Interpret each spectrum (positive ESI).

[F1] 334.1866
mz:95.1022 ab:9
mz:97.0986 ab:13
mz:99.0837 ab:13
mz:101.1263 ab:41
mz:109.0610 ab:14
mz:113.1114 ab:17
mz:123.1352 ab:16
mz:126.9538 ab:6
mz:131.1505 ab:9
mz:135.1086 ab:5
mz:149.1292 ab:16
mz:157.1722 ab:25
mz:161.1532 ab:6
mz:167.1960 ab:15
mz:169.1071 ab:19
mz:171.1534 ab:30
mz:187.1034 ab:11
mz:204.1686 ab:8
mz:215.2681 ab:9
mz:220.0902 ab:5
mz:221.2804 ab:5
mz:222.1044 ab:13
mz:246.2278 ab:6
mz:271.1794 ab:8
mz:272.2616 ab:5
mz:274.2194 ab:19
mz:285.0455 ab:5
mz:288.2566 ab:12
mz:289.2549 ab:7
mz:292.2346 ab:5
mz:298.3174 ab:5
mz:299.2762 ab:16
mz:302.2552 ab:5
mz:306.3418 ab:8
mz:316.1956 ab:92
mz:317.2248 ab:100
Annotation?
The ion is C15H28NO7+. A better scan would help confirm this. Observed at 381 s.

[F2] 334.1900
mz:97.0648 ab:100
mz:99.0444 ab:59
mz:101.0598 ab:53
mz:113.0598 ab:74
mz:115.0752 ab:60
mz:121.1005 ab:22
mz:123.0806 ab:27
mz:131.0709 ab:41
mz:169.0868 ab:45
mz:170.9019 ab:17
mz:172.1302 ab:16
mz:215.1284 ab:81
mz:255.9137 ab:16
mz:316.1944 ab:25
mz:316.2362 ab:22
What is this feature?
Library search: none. No formula scored well. By mass alone: 169.0868 C9H13O3+, 131.0709 C6H11O3+, 121.1005 C9H13+, 113.0598 C6H9O2+, 99.0444 C5H7O2+. Observed at 399 s.

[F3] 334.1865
mz:97.0647 ab:67 <C6H9O+>
mz:99.0441 ab:38 <C5H7O2+>
mz:101.0595 ab:51 <C5H9O2+>
mz:109.0645 ab:19 <C7H9O+>
mz:111.0797 ab:14 <C7H11O+>
mz:113.0600 ab:36 <C6H9O2+>
mz:115.0753 ab:31 <C6H11O2+>
mz:119.0860 ab:23 <C9H11+>
mz:120.0888 ab:15
mz:127.0746 ab:21 <C7H11O2+>
mz:131.0702 ab:24 <C6H11O3+>
mz:141.0909 ab:17 <C8H13O2+>
mz:145.0497 ab:13 <C6H9O4+>
mz:169.0874 ab:22
mz:189.1448 ab:13
mz:215.1280 ab:100 <C11H19O4+>
mz:222.2410 ab:13
mz:241.2736 ab:25
mz:334.1893 ab:69 <C15H28NO7+ (precursor)>
Identity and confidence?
Tentative composition C15H28NO7+. The call may need more than this one scan. Observed at 409 s.

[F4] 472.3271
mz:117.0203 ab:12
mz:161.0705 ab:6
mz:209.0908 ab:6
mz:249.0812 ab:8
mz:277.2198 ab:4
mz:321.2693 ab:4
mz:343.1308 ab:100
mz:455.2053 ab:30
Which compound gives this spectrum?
The ion is C25H46NO7+. A better scan would help confirm this. Much of the strong signal is not assigned to this ion. Observed at 393 s.

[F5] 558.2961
mz:104.1070 ab:100 <C5H14NO+>
mz:319.1949 ab:9
mz:443.1878 ab:4
mz:455.1870 ab:3
mz:499.2227 ab:28 <C23H41KO7P+ (C3H9N lost)>
mz:502.2621 ab:4
mz:558.2908 ab:11 <C26H50KNO7P+ (precursor)>
What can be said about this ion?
Probably LPC 18:2, C26H50NO7P, as [M+K]+. This ion alone may not settle the call. Observed at 417 s.

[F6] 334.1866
mz:91.0545 ab:29 <C7H7+>
mz:95.0853 ab:20 <C7H11+>
mz:97.0646 ab:100 <C6H9O+>
mz:99.0440 ab:69 <C5H7O2+>
mz:101.0598 ab:52 <C5H9O2+>
mz:109.0651 ab:30 <C7H9O+>
mz:113.0595 ab:37 <C6H9O2+>
mz:115.0754 ab:38 <C6H11O2+>
mz:131.0701 ab:30 <C6H11O3+>
mz:160.9602 ab:12
mz:165.0662 ab:14
mz:169.0870 ab:36 <C9H13O3+>
mz:215.1285 ab:50 <C11H19O4+>
mz:241.2721 ab:23
mz:274.1847 ab:13
mz:316.2318 ab:22
What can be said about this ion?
Ion C15H28NO7+, likely [M+NH4]+ of C15H24O7; structure open. A better scan would help confirm this. Observed at 389 s.

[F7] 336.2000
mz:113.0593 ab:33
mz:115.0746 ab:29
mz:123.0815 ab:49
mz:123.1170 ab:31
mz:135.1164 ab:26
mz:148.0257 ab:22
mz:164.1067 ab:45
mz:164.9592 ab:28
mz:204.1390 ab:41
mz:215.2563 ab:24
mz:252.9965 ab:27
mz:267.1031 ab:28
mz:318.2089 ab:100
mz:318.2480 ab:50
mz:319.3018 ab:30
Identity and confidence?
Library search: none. No formula scored well. By mass alone: 135.1164 C10H15+, 123.1170 C9H15+. Observed at 390 s.

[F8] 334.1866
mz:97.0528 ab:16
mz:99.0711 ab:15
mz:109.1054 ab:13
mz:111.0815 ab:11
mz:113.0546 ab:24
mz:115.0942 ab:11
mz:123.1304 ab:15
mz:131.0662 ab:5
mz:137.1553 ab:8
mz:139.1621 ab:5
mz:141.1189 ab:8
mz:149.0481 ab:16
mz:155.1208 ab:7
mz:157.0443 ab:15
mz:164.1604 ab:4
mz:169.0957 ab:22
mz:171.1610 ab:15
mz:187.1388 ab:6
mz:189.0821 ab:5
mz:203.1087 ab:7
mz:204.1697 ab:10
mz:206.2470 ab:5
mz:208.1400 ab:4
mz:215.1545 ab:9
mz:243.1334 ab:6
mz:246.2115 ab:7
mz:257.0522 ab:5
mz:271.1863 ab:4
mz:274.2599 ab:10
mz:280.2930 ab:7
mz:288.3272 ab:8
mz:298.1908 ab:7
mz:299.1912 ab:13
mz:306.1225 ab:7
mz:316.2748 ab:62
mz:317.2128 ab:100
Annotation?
The ion is C15H28NO7+. A better scan would help confirm this. Observed at 390 s.

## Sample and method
Instrument: LTQ Velos ETD
Run type: pooled QC
Method: LC-MS/MS lipidomics, positive mode
Project: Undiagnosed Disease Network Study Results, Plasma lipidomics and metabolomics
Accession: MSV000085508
